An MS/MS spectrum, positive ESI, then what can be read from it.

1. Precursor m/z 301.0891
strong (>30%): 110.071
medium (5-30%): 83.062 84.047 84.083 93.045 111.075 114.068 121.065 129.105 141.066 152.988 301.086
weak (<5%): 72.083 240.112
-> Low-mass fragments fit 121.065 C8H9O+, 110.071 C5H8N3+, 93.045 C5H5N2+. Possible markers: 110.071 (histidine immonium). tR 52 s.

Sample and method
Source: Acinonyx jubatus
Instrument: maXis
Preparation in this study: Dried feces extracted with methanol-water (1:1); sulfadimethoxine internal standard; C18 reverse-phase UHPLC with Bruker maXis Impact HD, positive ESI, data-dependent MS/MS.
Sample: time: Day 1; health: unhealthy; material: feces; method: C18 positive ESI maXis
Dataset: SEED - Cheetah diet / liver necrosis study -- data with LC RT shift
